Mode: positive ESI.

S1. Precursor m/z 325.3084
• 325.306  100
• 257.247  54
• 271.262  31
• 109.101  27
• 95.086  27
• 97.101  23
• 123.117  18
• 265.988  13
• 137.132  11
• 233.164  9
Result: Ion formula probably C21H41O2+. RT = 2003 s.
Peaks:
  m/z 325.306 C21H41O2+ precursor
  m/z 271.262 C17H35O2+
  m/z 257.247 C16H33O2+
  m/z 137.132 C10H17+
  m/z 123.117 C9H15+
  m/z 109.101 C8H13+
  m/z 97.101 C7H13+
  m/z 95.086 C7H11+

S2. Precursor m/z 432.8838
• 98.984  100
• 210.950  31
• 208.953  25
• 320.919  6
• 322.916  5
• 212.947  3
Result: Likely inorganic or metal-containing ion. RT = 2006 s

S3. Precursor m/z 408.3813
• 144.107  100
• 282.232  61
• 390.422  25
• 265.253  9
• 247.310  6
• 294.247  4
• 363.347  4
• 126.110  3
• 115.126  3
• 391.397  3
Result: The ion is C26H50NO2+. This scan alone may not settle the call. Some main peaks are unassigned, so the spectrum may be mixed. RT = 2009 s

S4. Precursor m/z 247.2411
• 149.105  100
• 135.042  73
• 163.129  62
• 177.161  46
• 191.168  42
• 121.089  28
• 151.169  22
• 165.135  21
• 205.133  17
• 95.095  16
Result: The ion is C18H31+. This scan alone may not settle the call. Some main peaks are unassigned, so the spectrum may be mixed. RT = 2020 s

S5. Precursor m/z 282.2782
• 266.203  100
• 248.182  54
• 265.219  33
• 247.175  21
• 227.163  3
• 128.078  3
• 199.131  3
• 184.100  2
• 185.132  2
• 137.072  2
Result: Ion formula probably C18H36NO+. Some main peaks are unassigned, so the spectrum may be mixed. RT = 2024 s

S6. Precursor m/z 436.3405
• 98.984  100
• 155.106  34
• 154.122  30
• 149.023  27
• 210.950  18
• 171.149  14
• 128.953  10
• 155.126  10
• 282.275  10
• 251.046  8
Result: Ion formula probably C26H46NO4+. This scan alone may not settle the call. RT = 2025 s

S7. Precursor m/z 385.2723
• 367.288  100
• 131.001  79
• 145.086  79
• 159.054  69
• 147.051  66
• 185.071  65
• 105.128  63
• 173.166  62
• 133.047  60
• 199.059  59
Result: The ion is C25H37O3+. This scan alone may not settle the call. Some main peaks are unassigned, so the spectrum may be mixed. RT = 2059 s

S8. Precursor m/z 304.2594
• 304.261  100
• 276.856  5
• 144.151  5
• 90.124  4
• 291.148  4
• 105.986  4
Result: Ion formula probably C18H35NNaO+. This ion alone may not settle the call. RT = 2070 s

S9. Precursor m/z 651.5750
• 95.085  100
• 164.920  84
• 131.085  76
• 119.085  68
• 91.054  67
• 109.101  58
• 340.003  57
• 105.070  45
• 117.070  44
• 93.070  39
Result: By mass alone: 131.085 C10H11+, 119.085 C9H11+, 117.070 C9H9+, 109.101 C8H13+, 105.070 C8H9+, 95.085 C7H11+, 93.070 C7H9+, 91.054 C7H7+. Often a marker: 91.054 (benzyl or tropylium); isomers are possible. RT = 2071 s

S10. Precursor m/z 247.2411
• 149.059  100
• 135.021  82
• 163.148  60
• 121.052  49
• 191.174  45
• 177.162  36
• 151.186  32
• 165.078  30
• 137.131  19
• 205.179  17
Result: The ion is C18H31+. This scan alone may not settle the call. Some main peaks are unassigned, so the spectrum may be mixed. RT = 2087 s

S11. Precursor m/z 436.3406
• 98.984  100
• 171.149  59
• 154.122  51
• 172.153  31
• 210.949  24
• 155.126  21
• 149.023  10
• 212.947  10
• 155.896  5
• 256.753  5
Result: By mass alone: 171.149 C9H19N2O+, 154.122 C9H16NO+. RT = 2091 s

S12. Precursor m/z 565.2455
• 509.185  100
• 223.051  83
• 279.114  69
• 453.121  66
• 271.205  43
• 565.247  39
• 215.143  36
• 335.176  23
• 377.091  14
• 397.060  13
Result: Ion formula probably C29H43O7P2+. RT = 2094 s.
Peaks:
  m/z 565.247 C29H43O7P2+ precursor
  m/z 509.185 C25H35O7P2+
  m/z 453.121 C21H27O7P2+
  m/z 397.060 C17H19O7P2+
  m/z 377.091 C15H23O7P2+
  m/z 335.176 C19H28O3P+
  m/z 279.114 C15H20O3P+
  m/z 271.205 C19H27O+
  m/z 223.051 C11H12O3P+
  m/z 215.143 C15H19O+

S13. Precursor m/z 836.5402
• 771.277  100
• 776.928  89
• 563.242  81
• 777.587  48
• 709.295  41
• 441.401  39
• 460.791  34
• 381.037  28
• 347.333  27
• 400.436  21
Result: The ion is C46H79NO10P+. This scan alone may not settle the call. Some main peaks are unassigned, so the spectrum may be mixed. RT = 2121 s

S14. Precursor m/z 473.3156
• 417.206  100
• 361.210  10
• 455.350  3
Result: Ion formula probably C29H46O3P+. This scan alone may not settle the call. Some main peaks are unassigned, so the spectrum may be mixed. RT = 2131 s

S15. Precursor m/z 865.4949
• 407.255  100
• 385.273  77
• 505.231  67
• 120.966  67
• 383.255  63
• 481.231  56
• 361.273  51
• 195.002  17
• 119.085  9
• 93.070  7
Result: By mass alone: 119.085 C9H11+, 93.070 C7H9+. RT = 2134 s

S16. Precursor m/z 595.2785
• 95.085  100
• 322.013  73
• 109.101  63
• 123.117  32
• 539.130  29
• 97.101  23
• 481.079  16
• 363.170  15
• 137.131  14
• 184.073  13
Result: By mass alone: 123.117 C9H15+, 109.101 C8H13+, 97.101 C7H13+, 95.085 C7H11+. RT = 2141 s

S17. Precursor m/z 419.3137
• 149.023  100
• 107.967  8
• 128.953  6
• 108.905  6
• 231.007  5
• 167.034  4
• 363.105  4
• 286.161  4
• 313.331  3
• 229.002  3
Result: Likely formula C26H42O4 ([M+H]+, ion C26H43O4+). RT = 2143 s.
Peaks:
  m/z 167.034 C8H7O4+
  m/z 149.023 C8H5O3+
Candidates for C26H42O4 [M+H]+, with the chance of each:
  Diisononyl phthalate, CC(C)CCCCCCOC(=O)c1ccccc1C(=O)OCCCCCCC(C)C (0.11)
  Octyl decyl phthalate, CCCCCCCCCCOC(=O)c1ccccc1C(=O)OCCCCCCCC (0.07)
  CCCCC(C)COC(=O)c1ccccc1C(=O)OCCC(C)CC(C)CCCC (0.06)
  Dinonyl phthalate, CCCCCCCCCOC(=O)c1ccccc1C(=O)OCCCCCCCCC (0.06)
  bis(2-ethylheptyl) benzene-1,2-dicarboxylate, CCCCCC(CC)COC(=O)c1ccccc1C(=O)OCC(CC)CCCCC (0.03)
  something else (0.67)

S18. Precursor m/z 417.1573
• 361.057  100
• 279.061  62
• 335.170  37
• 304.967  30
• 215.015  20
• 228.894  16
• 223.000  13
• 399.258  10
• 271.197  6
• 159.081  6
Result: Ion formula probably C19H31O6P2+. This scan alone may not settle the call. Some main peaks are unassigned, so the spectrum may be mixed. RT = 2147 s

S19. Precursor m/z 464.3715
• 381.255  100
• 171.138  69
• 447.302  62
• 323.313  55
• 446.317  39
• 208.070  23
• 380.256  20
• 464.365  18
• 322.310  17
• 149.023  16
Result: By mass alone: 171.138 C10H19O2+. RT = 2148 s

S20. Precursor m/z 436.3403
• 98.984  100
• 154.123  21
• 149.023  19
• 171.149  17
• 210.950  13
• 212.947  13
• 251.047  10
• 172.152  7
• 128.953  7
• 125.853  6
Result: Ion formula probably C26H46NO4+. This scan alone may not settle the call. Some main peaks are unassigned, so the spectrum may be mixed. RT = 2154 s

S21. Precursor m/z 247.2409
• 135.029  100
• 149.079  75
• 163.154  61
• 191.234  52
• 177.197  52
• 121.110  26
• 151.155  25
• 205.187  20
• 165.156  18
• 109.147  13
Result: The ion is C18H31+. This scan alone may not settle the call. Some main peaks are unassigned, so the spectrum may be mixed. RT = 2159 s

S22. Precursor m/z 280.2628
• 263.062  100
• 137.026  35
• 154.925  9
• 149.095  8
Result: The ion is C18H34NO+. This scan alone may not settle the call. Some main peaks are unassigned, so the spectrum may be mixed. RT = 2173 s

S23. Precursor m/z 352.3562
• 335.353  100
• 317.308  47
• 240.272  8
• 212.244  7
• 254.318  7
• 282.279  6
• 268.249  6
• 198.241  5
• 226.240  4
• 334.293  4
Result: Likely formula C23H45NO ([M+H]+, ion C23H46NO+). This scan alone may not settle the call. RT = 2212 s.
Peaks:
  m/z 282.279 C18H36NO+

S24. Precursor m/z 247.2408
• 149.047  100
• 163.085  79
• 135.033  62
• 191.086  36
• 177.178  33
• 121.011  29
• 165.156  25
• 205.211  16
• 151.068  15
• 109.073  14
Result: The ion is C18H31+. This scan alone may not settle the call. Some main peaks are unassigned, so the spectrum may be mixed. RT = 2227 s

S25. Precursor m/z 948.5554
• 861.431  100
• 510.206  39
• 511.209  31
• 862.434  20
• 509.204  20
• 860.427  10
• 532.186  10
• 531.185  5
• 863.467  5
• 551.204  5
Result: Ion formula probably C51H83NO13P+. This ion alone may not settle the call. Some main peaks are unassigned, so the spectrum may be mixed. RT = 2238 s

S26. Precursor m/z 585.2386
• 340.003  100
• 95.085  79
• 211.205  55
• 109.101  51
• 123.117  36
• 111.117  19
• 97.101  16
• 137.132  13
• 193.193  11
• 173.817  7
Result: By mass alone: 137.132 C10H17+, 123.117 C9H15+, 111.117 C8H15+, 109.101 C8H13+, 97.101 C7H13+, 95.085 C7H11+. RT = 2261 s

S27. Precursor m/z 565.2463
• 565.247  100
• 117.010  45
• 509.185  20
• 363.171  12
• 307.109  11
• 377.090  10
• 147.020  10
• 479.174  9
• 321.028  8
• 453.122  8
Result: Neutral losses: C4H8 to 509.185. RT = 2263 s

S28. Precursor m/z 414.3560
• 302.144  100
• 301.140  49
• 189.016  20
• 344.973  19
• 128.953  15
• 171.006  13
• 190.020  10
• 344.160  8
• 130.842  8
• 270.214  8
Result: Ion formula probably C24H48NO4+. This ion alone may not settle the call. RT = 2281 s

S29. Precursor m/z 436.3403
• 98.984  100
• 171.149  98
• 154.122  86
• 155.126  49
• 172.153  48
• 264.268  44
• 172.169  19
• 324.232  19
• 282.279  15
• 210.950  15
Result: Ion formula probably C26H46NO4+. This scan alone may not settle the call. Some main peaks are unassigned, so the spectrum may be mixed. RT = 2284 s

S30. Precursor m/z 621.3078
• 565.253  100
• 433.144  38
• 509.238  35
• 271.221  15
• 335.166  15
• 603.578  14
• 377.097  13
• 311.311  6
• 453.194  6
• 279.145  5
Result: The ion is C33H51O7P2+. This scan alone may not settle the call. RT = 2286 s

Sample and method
Sample origin: Mus musculus
MS platform: LTQ Orbitrap Velos
Strain: C57BL/6J
Time: 6 days
Treatment: mock (PBS)
Method: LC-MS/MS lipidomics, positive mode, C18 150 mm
Extract: MPLEx chloroform/methanol, lipid phase
Material: brain cortex
Project: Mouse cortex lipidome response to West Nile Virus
